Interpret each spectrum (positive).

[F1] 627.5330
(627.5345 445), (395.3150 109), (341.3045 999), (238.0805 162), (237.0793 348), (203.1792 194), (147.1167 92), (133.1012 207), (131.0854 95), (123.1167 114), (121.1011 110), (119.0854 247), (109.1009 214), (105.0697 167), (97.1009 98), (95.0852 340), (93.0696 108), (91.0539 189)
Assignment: Best ion formula, uncertain: C41H71O4+. Eluted at 17.2 min.
Peak assignments: 91.0539 = C7H7+; 93.0696 = C7H9+; 95.0852 = C7H11+; 97.1009 = C7H13+; 105.0697 = C8H9+; 109.1009 = C8H13+; 119.0854 = C9H11+; 121.1011 = C9H13+; 123.1167 = C9H15+; 131.0854 = C10H11+; 133.1012 = C10H13+; 147.1167 = C11H15+; 203.1792 = C15H23+; 341.3045 = C21H41O3+; 395.3150 = C24H43O4+; 627.5345 = C41H71O4+ precursor

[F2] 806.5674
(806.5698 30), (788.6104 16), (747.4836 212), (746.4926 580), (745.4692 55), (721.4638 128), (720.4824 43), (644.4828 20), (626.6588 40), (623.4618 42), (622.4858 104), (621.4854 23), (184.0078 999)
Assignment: Best ion formula, uncertain: C46H81NO8P+. This scan alone may not settle the call. Eluted at 18.0 min.

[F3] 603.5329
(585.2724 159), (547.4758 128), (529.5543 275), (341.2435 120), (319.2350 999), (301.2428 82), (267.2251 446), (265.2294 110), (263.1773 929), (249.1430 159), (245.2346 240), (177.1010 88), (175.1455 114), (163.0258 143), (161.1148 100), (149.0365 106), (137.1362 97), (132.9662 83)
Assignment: Best ion formula, uncertain: C39H71O4+. This scan alone may not settle the call. Eluted at 17.4 min.

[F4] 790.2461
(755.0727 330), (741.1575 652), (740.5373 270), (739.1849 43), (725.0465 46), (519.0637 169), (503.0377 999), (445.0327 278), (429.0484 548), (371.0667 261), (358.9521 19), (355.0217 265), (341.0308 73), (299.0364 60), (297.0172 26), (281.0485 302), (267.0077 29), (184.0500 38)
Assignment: Reads as siloxane background ion. This scan alone may not settle the call. Eluted at 17.0 min.

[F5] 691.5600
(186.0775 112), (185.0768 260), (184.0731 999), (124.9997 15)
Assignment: Reads as inorganic or metal-containing ion. This scan alone may not settle the call. Eluted at 17.1 min.

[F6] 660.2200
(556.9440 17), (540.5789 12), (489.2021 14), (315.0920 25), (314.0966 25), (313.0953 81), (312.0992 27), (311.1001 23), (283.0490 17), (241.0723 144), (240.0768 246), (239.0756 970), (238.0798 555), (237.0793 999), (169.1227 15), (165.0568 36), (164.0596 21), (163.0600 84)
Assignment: Fragments with one fitting formula: 163.0600 C6H11O5+. Candidate ion formulas, none certain: C31H38N3O11S+ 0.12. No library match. Eluted at 16.6 min.

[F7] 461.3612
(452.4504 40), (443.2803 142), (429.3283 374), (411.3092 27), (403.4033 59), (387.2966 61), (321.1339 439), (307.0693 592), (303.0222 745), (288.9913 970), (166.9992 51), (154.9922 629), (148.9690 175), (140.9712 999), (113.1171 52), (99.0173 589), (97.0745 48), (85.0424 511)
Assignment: The ion is C29H49O4+. This scan alone may not settle the call. Much of the strong signal is not assigned to this ion. Eluted at 16.1 min.

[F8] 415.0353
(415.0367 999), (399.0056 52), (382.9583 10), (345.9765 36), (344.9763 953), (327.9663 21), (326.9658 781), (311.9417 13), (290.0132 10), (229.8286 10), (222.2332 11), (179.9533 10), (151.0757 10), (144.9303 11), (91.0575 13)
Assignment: Reads as inorganic or metal-containing ion. Eluted at 18.5 min.

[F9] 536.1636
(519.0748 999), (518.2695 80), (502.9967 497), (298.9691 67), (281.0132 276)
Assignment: Reads as siloxane background ion. This scan alone may not settle the call. Eluted at 18.4 min.

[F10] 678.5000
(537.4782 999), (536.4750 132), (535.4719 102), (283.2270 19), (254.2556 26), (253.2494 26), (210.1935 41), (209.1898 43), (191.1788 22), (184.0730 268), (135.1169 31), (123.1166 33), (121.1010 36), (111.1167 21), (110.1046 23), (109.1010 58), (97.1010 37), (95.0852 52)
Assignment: Best ion formula, uncertain: C44H69ClNO2+. This scan alone may not settle the call. Eluted at 18.0 min.

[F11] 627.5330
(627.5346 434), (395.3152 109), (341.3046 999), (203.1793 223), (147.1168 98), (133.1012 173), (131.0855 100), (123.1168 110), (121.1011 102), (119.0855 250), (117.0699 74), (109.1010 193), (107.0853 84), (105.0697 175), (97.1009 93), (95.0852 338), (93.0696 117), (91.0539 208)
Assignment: Best ion formula, uncertain: C41H71O4+. Eluted at 17.0 min.
Peak assignments: 91.0539 = C7H7+; 93.0696 = C7H9+; 95.0852 = C7H11+; 97.1009 = C7H13+; 105.0697 = C8H9+; 107.0853 = C8H11+; 109.1010 = C8H13+; 117.0699 = C9H9+; 119.0855 = C9H11+; 121.1011 = C9H13+; 123.1168 = C9H15+; 131.0855 = C10H11+; 133.1012 = C10H13+; 147.1168 = C11H15+; 203.1793 = C15H23+; 341.3046 = C21H41O3+; 395.3152 = C24H43O4+; 627.5346 = C41H71O4+ precursor

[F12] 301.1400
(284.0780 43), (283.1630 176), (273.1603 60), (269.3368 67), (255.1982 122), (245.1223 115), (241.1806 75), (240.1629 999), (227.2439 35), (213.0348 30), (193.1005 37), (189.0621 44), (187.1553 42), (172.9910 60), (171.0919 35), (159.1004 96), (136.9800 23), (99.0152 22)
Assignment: The ion is C16H22NaO4+. This ion alone may not settle the call. Eluted at 16.6 min.

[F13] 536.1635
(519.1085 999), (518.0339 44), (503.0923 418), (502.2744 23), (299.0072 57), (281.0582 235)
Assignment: Reads as siloxane background ion. This scan alone may not settle the call. Eluted at 18.6 min.

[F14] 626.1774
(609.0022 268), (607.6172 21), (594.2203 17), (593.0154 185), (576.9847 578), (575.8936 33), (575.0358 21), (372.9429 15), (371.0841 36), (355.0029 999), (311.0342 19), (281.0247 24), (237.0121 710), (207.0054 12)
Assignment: Reads as siloxane background ion. This scan alone may not settle the call. Eluted at 17.5 min.

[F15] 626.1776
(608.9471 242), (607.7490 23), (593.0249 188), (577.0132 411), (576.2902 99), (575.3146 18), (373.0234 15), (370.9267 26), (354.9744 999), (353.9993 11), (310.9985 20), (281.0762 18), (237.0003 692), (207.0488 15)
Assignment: Reads as siloxane background ion. This scan alone may not settle the call. Eluted at 17.9 min.

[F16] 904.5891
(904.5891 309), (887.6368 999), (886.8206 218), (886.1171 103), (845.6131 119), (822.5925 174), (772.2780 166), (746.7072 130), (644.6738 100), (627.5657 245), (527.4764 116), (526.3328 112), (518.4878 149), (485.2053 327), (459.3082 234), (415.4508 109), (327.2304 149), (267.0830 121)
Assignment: Best ion formula, uncertain: C47H87NO13P+. This scan alone may not settle the call. Eluted at 17.0 min.

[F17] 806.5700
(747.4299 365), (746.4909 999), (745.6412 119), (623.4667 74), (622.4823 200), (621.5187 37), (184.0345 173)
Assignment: Best ion formula, uncertain: C46H81NO8P+. Eluted at 17.6 min.

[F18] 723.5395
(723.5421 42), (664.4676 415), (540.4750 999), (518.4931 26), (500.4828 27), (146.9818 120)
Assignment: Tentatively the lipid SM 34:2;O2 (C39H77N2O6P, [M+Na]+). Eluted at 16.3 min.
Peak assignments: 146.9818 = C2H5NaO4P+; 664.4676 = C36H68NNaO6P+ loss of C3H9N; 723.5421 = C39H77N2NaO6P+ precursor

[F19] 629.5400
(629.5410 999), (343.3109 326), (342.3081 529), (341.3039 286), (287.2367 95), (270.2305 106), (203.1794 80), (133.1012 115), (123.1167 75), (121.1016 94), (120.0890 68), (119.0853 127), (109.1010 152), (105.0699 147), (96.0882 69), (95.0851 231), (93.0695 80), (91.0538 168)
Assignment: Best ion formula, uncertain: C41H71O4+. Class: Glycerolipids. What was isolated is the M+2 isotope of that ion. Eluted at 17.0 min.

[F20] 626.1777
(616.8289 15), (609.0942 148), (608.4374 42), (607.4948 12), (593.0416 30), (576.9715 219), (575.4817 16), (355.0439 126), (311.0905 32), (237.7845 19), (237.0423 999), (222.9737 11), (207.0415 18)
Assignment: Reads as siloxane background ion. This scan alone may not settle the call. Eluted at 17.4 min.

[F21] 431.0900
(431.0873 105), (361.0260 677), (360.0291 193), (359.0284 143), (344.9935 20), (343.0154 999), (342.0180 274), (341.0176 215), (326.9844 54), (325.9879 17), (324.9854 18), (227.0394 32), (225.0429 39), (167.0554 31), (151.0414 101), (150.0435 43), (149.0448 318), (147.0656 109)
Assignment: Reads as inorganic or metal-containing ion. This scan alone may not settle the call. Eluted at 16.2 min.

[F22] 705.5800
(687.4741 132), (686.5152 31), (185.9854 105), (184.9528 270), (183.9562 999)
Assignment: Best ion formula, uncertain: C40H82O7P+. This scan alone may not settle the call. Eluted at 18.2 min.

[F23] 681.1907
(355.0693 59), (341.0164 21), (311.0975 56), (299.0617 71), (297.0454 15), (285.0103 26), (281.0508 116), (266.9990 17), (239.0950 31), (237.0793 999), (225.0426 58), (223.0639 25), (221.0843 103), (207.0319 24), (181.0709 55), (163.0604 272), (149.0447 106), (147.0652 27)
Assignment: Candidate ion formulas, none certain: C33H33N2O14+ 0.10; C34H37N2O9S2+ 0.10. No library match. Eluted at 18.5 min.

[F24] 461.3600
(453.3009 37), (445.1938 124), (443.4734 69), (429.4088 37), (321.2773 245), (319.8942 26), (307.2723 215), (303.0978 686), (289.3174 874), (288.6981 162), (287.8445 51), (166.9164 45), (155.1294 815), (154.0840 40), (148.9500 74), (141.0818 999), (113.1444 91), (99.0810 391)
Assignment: Best ion formula, uncertain: C29H49O4+. This scan alone may not settle the call. Much of the strong signal is not assigned to this ion. Eluted at 16.4 min.

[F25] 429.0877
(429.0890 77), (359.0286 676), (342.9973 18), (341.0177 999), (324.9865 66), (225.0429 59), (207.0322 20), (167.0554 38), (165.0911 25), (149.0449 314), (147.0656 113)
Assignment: Reads as siloxane background ion. Eluted at 16.3 min.

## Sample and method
Sample origin: Homo sapiens
MS platform: LTQ Velos ETD
Study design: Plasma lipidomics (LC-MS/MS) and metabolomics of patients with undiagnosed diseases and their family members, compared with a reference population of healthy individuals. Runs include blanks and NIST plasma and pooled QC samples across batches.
Run details: clinical group: undiagnosed disease network participant (proband or relative); material: blood plasma; method: LC-MS/MS lipidomics, positive mode
Study: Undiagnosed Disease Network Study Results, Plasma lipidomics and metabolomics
